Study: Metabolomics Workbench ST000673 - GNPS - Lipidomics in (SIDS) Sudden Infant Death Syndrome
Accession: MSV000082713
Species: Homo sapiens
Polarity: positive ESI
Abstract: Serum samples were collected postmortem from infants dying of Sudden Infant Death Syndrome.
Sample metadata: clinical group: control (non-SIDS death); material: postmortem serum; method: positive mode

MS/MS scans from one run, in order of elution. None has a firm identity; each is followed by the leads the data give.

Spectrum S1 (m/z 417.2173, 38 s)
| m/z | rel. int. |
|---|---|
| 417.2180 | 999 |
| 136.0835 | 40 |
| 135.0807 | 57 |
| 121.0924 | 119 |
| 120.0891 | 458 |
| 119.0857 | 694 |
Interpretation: Candidate ion formulas, none certain: C26H29N2O3+ 0.59. If right, neutral C26H28N2O3, [M+H]+. If C26H29N2O3+: fragments: 135.0807 C9H11O+, 119.0857 C9H11+.

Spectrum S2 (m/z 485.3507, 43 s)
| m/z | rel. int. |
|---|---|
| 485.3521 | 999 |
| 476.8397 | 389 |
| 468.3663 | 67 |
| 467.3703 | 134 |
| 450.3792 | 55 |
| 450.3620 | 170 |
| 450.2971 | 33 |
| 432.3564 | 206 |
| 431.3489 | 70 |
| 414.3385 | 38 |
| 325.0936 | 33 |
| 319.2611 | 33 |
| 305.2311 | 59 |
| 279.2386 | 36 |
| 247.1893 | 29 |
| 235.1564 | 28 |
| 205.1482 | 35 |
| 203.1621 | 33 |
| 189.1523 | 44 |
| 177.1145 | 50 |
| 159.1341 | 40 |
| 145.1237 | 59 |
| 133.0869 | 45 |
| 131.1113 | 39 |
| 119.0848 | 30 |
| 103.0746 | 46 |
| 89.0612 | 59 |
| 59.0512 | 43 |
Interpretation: Fragments with one fitting formula: 133.0869 C6H13O3+, 119.0848 C9H11+.

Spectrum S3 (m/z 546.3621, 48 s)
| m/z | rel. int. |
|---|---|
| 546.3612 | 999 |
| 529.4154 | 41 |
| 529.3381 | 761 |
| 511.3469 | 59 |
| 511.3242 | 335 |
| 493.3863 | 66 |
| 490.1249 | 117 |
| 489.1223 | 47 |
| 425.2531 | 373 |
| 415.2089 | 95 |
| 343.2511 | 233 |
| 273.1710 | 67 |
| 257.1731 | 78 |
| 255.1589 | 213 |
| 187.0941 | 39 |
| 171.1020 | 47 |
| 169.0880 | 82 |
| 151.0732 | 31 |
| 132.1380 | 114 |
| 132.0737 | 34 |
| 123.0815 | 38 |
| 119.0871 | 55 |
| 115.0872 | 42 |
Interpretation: Mass differences fit NH3 to 529.3381, H2O + NH3 to 511.3242. Fragments with one fitting formula: 132.1380 C7H18NO+, 123.0815 C8H11O+, 115.0872 C5H11N2O+.

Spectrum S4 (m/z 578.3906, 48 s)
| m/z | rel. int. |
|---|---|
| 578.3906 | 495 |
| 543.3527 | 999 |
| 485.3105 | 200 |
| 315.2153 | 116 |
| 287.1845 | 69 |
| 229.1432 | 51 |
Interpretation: Mass differences fit H2O + NH3 to 543.3527.

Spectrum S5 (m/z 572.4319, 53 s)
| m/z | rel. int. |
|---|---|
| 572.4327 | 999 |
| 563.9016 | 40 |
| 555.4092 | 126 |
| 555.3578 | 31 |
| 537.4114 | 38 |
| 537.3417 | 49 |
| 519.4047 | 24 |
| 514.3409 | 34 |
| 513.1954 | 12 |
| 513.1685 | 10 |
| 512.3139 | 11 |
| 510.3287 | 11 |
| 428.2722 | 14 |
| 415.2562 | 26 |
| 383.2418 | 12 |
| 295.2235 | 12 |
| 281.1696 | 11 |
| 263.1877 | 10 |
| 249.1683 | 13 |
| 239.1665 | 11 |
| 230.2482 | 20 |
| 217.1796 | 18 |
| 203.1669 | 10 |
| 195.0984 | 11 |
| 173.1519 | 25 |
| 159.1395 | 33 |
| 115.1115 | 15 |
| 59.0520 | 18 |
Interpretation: No confident match or formula.

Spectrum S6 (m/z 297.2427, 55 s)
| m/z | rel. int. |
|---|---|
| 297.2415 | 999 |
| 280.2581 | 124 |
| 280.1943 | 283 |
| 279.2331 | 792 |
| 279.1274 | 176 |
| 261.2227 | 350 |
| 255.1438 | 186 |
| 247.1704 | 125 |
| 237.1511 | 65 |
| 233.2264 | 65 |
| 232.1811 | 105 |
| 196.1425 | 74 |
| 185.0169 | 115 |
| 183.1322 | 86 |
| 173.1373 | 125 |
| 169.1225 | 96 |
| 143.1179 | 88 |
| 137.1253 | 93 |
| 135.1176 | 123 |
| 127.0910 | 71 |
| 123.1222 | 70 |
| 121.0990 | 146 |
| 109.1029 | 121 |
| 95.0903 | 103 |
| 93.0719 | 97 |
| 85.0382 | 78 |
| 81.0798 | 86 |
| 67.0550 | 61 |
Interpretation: The ion is C18H33O3+.

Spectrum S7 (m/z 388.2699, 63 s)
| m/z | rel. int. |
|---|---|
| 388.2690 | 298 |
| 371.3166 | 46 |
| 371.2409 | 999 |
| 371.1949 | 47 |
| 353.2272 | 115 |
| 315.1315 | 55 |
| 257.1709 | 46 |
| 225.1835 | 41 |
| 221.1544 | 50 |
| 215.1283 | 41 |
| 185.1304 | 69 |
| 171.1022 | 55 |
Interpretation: Candidate ion formulas, none certain: C20H38NO6+ 0.70. If right, neutral C20H34O6, [M+NH4]+. If C20H38NO6+: fragments: 371.2409 C20H35O6+, 215.1283 C11H19O4+, 171.1022 C9H15O3+.

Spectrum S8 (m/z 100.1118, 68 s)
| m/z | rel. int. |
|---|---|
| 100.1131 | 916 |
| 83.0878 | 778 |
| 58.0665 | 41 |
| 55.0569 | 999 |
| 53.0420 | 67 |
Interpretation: The ion is C6H14N+. A better scan would help confirm this.

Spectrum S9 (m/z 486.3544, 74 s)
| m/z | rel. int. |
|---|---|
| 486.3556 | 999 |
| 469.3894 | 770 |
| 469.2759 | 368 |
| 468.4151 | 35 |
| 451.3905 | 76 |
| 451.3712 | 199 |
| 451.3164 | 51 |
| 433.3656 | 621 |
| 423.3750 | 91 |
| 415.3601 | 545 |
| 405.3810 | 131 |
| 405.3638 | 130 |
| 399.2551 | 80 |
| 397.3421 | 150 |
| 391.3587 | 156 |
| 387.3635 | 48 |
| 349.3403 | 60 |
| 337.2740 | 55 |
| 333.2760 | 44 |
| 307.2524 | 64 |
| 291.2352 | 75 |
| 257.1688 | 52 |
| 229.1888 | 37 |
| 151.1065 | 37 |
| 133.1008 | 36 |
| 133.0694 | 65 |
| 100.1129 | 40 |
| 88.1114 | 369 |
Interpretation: Fragments with one fitting formula: 100.1129 C6H14N+, 88.1114 C5H14N+.

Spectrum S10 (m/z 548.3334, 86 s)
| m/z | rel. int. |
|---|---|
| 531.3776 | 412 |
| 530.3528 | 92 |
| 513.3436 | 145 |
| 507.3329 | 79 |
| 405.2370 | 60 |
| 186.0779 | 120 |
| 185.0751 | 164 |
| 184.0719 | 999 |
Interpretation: Tentative composition C27H51NO8P+. A better scan would help confirm this.

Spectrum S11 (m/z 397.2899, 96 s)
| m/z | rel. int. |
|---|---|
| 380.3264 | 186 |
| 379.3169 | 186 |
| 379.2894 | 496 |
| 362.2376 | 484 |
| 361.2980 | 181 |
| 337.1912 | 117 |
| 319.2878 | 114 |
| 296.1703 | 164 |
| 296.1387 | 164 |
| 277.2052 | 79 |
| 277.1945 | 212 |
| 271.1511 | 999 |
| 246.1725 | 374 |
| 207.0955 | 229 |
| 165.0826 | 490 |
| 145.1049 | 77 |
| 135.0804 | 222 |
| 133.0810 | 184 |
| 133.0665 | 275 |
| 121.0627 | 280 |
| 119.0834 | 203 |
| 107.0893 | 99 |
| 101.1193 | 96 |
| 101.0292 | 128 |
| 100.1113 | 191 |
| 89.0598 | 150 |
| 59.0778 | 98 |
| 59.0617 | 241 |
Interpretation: Fragments with one fitting formula: 100.1113 C6H14N+, 89.0598 C4H9O2+. Often a marker: 89.0598 (polyethylene glycol unit); isomers are possible.

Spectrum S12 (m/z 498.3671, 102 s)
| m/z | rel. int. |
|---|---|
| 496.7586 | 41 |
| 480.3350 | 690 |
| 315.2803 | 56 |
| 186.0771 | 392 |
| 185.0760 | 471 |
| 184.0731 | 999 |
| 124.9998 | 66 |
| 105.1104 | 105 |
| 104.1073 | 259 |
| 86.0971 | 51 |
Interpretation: Fragments with one fitting formula: 104.1073 C5H14NO+, 86.0971 C5H12N+. Often a marker: 104.1073 (choline); isomers are possible.

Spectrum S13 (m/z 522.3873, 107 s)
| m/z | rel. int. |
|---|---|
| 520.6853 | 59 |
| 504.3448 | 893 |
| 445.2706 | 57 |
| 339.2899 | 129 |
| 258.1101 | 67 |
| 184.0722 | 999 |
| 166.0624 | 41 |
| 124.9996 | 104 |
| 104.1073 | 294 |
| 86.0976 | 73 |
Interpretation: The ion is C27H57NO6P+.

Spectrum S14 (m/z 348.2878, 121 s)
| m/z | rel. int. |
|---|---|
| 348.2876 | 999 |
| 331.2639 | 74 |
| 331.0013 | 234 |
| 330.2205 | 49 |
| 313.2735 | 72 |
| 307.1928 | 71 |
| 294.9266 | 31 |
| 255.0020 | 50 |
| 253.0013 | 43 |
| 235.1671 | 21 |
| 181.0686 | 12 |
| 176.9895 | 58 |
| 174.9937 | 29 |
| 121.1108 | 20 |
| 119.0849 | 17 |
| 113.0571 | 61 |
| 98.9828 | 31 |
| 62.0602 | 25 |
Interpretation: Tentative composition C22H38NO2+. A better scan would help confirm this.

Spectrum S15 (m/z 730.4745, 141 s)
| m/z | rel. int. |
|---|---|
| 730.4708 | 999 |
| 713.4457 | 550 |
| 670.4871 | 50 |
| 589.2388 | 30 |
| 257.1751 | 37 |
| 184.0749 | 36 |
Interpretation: Tentative composition C39H64N5O8+.
Peak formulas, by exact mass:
  m/z 730.4708 C39H64N5O8+ precursor
  m/z 713.4457 C39H61N4O8+ (NH3 lost)
  m/z 184.0749 C12H10NO+

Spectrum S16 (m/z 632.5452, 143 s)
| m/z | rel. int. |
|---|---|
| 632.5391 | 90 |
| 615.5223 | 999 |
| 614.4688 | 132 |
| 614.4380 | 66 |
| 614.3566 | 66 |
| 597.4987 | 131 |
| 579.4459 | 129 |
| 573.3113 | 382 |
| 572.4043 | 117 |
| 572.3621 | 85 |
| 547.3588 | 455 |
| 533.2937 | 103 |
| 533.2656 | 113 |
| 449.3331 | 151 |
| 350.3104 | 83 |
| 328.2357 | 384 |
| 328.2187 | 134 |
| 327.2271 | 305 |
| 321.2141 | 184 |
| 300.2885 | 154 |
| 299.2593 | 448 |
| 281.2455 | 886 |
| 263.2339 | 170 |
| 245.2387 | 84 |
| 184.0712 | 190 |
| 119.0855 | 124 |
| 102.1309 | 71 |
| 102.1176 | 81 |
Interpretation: Mass differences fit NH3 to 615.5223. Fragments with one fitting formula: 119.0855 C9H11+.

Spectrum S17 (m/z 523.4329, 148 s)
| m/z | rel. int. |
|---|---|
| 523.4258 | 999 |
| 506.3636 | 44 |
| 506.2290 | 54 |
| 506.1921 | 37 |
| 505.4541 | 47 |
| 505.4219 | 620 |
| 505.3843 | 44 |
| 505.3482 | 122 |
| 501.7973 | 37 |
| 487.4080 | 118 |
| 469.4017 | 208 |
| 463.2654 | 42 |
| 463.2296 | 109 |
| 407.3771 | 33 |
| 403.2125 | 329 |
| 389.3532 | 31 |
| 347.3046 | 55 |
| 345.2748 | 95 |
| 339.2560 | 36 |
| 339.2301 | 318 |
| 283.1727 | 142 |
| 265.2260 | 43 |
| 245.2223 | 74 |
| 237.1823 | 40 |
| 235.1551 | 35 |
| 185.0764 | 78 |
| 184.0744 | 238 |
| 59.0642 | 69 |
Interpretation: Mass differences fit H2O to 505.4219, 3 H2O to 469.4017.

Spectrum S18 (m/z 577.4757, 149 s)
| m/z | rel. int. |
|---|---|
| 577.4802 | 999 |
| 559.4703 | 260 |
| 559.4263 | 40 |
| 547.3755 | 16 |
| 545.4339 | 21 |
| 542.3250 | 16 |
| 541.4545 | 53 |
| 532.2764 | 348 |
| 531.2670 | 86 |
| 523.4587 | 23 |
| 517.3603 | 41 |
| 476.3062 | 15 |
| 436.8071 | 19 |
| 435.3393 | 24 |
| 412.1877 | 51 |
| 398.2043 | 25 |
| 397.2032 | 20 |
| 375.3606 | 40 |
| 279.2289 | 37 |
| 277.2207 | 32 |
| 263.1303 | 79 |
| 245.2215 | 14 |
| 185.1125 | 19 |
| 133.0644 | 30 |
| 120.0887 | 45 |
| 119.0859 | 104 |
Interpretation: Mass differences fit 2 H2O to 541.4545. Fragments with one fitting formula: 119.0859 C9H11+.

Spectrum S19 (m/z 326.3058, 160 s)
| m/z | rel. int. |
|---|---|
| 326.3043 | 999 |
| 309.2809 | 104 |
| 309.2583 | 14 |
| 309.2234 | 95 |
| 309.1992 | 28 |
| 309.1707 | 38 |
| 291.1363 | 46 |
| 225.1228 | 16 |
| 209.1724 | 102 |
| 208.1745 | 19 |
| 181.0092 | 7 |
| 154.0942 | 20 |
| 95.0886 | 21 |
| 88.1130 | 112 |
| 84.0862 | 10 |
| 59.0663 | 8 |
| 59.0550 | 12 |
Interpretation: The ion is C20H40NO2+.
